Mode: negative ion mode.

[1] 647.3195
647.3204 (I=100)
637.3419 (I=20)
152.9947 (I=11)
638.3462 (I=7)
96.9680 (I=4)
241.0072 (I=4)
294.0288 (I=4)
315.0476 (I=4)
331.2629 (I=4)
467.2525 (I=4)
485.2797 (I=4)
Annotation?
Tentative composition C31H52O12P-. tR 238 s.

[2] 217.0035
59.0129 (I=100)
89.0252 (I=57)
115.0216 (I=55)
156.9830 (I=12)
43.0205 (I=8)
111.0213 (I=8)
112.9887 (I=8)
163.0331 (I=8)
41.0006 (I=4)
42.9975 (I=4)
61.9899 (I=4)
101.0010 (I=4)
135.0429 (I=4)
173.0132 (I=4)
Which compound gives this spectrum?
Mass differences fit C2H4O2 to 156.9830. Formula candidates: C5H5N4O4S- (score 0.46, explains 62%). tR 236 s.

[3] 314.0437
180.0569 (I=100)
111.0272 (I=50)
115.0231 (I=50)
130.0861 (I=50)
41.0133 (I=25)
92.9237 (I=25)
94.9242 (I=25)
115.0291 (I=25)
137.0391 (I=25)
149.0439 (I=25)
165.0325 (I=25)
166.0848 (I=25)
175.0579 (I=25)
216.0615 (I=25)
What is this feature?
Formula candidates: C11H12N3O6S- (score 0.10, explains 60%). tR 239 s.

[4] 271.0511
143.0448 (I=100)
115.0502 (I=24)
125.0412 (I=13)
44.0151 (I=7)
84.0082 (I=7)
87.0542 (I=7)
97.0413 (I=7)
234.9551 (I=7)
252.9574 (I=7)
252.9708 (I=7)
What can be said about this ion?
Fragments with one fitting formula: 143.0448 C5H7N2O3-, 115.0502 C4H7N2O2-, 97.0413 C4H5N2O-, 84.0082 C3H2NO2-. tR 234 s.

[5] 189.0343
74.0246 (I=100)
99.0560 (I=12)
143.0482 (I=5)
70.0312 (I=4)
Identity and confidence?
Formula candidates: C6H9N2O3S- (score 0.84, explains 65%). The first would be C6H10N2O3S as [M-H]-. Under C6H9N2O3S-: fragment formulas: 99.0560 C4H7N2O-, 74.0246 C2H4NO2-. tR 234 s.

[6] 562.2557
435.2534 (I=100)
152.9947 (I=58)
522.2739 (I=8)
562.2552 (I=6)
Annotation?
Formula candidates: C29H41NO8P- (score 0.15, explains 90%). tR 236 s.

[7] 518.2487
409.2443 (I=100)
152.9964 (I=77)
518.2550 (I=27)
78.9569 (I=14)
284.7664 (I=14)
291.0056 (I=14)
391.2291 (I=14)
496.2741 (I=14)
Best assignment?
Tentative composition C22H42NNaO9P-. Another ion of the same compound would help confirm this. tR 238 s.

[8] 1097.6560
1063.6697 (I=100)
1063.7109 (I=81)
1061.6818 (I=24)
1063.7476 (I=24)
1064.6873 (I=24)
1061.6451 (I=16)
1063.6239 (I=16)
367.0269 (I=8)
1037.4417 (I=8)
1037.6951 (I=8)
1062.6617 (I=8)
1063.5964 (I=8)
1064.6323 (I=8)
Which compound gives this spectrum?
Mass differences fit H2S to 1063.6697, HCl to 1061.6818. tR 234 s.

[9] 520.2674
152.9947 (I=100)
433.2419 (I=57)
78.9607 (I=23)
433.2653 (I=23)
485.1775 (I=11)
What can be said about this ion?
Tentatively the lipid LPS 18:2 (C24H44NO9P, [M-H]-). tR 238 s.

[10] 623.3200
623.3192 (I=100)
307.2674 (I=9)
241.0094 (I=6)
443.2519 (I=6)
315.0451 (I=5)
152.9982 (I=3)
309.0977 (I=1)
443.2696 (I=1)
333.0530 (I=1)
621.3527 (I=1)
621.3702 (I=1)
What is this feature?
Tentative composition C29H52O12P-. This scan alone may not settle the call. tR 239 s.

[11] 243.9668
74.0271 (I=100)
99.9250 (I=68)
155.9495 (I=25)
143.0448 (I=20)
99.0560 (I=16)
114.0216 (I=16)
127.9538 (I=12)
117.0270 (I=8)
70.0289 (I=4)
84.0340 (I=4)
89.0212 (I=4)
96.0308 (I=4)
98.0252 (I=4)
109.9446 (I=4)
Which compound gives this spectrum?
Likely inorganic or metal-containing ion. This scan alone may not settle the call. The spectrum may be mixed. tR 234 s.

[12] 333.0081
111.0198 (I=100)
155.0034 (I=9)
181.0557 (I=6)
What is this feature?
No confident match or formula. tR 235 s.

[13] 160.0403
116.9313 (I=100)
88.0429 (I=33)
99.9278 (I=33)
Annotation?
Tentative composition C9H6NO2-. Some main peaks are unassigned, so the spectrum may be mixed. tR 238 s.

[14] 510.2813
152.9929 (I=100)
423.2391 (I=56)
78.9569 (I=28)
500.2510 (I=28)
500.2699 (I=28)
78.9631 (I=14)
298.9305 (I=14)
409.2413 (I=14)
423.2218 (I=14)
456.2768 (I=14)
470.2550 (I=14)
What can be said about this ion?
Ion formula C23H45NO9P-; adduct and structure open. tR 236 s.

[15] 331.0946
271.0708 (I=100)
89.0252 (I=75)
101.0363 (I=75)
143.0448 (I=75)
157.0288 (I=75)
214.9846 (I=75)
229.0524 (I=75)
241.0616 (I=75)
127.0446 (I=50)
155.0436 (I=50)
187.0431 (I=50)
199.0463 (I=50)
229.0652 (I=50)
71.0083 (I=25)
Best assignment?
Fragments with one fitting formula: 143.0448 C5H7N2O3-. tR 233 s.

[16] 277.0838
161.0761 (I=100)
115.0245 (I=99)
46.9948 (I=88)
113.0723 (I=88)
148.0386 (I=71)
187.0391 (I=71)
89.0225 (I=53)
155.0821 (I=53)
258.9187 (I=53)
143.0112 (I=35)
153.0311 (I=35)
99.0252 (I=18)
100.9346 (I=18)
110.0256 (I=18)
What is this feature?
Fragments with one fitting formula: 113.0723 C5H9N2O-, 110.0256 C5H4NO2-. tR 237 s.

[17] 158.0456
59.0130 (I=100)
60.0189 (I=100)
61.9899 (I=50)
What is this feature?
Tentative composition C6H8NO4-. Another ion of the same compound would help confirm this. Some main peaks are unassigned, so the spectrum may be mixed. The spectrum may be mixed. tR 239 s.

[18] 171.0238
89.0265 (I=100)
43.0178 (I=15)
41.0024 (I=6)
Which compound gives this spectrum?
Tentative composition C6H7N2O2S-. Another ion of the same compound would help confirm this. The spectrum may be mixed. tR 234 s.
Peak formulas, by exact mass: 43.0178 = C2H3O- | 41.0024 = C2HO-

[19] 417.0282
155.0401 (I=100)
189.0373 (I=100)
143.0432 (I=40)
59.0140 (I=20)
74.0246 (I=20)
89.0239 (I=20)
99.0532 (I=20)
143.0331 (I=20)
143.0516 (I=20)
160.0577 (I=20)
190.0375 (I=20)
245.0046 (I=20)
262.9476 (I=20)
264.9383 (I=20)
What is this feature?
Fragments with one fitting formula: 89.0239 C3H5O3-, 74.0246 C2H4NO2-, 59.0140 C2H3O2-. Often a marker: 89.0239 (lactate), 74.0246 (glycinate); isomers are possible. tR 234 s.

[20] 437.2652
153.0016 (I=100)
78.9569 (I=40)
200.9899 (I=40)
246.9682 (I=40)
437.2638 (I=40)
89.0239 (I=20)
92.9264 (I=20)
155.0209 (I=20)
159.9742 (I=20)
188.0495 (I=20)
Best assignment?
Ion formula C21H42O7P-; adduct and structure open. This scan alone may not settle the call. Some main peaks are unassigned, so the spectrum may be mixed. The spectrum may be mixed. tR 234 s.

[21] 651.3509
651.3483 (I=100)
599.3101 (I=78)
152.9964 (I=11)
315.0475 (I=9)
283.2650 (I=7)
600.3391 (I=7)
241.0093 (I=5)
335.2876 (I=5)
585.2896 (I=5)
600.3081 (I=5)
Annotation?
Tentative composition C31H56O12P-. tR 236 s.

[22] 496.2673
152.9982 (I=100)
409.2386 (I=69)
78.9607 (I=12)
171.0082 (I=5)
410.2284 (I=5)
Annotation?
Probably LPS 16:0, C22H44NO9P, as [M-H]-. tR 238 s.
Peak formulas, by exact mass: 410.2284 = C18H37NO7P-

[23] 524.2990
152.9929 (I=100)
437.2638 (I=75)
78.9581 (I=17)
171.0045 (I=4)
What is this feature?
Probably LPS 18:0, C24H48NO9P, as [M-H]-. tR 235 s.

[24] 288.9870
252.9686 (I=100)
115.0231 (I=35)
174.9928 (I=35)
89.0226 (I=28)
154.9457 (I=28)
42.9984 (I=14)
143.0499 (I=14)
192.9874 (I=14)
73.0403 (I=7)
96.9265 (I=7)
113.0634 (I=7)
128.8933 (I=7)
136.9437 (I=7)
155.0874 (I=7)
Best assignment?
Likely inorganic or metal-containing ion. This scan alone may not settle the call. tR 239 s.

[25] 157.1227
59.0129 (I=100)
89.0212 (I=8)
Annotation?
C9H17O2-; most likely C9H18O2 as [M-H]-. No structure assigned. tR 235 s.
Structure candidates for C9H18O2 [M-H]-, most likely first: Heptyl acetate, CCCCCCCOC(C)=O: 0.28 | not listed: 0.72
Peak formulas, by exact mass: 59.0129 = C2H3O2-

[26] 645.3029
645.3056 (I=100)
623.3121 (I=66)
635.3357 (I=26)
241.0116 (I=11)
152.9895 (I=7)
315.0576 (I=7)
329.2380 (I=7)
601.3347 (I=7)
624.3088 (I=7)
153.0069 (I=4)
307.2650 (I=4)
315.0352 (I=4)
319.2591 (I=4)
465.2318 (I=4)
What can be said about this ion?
Ion formula C29H51NaO12P-; adduct and structure open. Another ion of the same compound would help confirm this. tR 239 s.

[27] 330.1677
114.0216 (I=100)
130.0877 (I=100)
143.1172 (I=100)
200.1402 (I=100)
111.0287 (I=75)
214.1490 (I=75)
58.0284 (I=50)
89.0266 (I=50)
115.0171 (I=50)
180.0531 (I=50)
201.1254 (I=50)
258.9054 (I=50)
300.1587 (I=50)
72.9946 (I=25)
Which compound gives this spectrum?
Mass differences fit CH2O to 300.1587, C5H7NO3 to 201.1254. tR 239 s.

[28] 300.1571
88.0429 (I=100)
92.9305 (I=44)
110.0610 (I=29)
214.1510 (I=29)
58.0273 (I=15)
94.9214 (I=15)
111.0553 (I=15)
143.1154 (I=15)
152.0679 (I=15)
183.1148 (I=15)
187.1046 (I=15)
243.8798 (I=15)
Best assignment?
Tentative composition C13H22N3O5-. This scan alone may not settle the call. Some main peaks are unassigned, so the spectrum may be mixed. tR 235 s.

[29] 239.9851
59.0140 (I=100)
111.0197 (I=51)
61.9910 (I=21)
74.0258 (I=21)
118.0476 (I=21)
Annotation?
Unassigned. tR 238 s.

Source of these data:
Organism or sample type: Homo sapiens
MS platform: ABI Sciex 6600 TripleTOF
Material: Cultured cells
Genotype: wild type
Strain: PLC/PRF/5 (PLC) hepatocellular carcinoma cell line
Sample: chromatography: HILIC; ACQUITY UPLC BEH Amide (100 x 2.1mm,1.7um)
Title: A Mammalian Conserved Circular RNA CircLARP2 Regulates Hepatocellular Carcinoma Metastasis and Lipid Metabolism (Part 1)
